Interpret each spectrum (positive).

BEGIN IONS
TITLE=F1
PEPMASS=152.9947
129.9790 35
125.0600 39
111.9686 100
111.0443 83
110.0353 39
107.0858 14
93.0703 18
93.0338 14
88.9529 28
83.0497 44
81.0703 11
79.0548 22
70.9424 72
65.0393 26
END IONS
Tentative composition C5H6KO3+. Another ion of the same compound would help confirm this. Some main peaks are unassigned, so the spectrum may be mixed. Eluted at 388 s.

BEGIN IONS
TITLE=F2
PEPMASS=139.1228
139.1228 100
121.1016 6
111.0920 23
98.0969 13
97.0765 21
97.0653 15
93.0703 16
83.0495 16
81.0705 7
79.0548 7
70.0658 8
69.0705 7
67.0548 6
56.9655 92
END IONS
Tentative composition C8H15N2+. This spectrum alone may not be enough to confirm it. Eluted at 389 s.

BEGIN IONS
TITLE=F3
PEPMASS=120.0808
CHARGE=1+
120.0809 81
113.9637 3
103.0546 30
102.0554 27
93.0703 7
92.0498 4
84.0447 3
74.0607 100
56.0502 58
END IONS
The ion is C8H10N+. This scan alone may not settle the call. Eluted at 387 s.

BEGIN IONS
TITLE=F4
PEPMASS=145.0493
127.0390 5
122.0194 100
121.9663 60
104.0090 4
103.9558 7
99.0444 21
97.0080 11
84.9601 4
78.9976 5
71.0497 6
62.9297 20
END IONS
The ion is C6H9O4+. Some main peaks are unassigned, so the spectrum may be mixed. Eluted at 385 s.

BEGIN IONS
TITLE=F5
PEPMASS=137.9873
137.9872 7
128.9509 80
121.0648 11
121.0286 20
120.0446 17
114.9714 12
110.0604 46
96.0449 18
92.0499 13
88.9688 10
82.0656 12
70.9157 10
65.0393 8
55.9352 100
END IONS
Likely inorganic or metal-containing ion. Eluted at 386 s.

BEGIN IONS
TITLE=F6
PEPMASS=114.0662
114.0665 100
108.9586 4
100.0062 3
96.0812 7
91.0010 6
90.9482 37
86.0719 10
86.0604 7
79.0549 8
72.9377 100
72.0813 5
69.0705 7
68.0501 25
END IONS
Tentative composition C4H8N3O+. Eluted at 386 s.

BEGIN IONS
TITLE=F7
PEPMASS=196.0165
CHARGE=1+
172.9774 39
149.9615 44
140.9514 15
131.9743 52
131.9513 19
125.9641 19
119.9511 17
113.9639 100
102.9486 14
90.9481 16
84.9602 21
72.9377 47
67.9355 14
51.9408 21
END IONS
Likely inorganic or metal-containing ion. Eluted at 385 s.

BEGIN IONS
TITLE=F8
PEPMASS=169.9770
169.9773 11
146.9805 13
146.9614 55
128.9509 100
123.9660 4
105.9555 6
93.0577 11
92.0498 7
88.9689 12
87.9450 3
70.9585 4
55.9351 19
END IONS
Likely inorganic or metal-containing ion. Eluted at 386 s.

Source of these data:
Sample origin: Golden Syrian hamster
Mass spectrometer: Q Exactive Plus
Method: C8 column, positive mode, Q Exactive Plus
Material: gut
Health: infected with Leishmania donovani
Treatment: antibiotics
Dataset: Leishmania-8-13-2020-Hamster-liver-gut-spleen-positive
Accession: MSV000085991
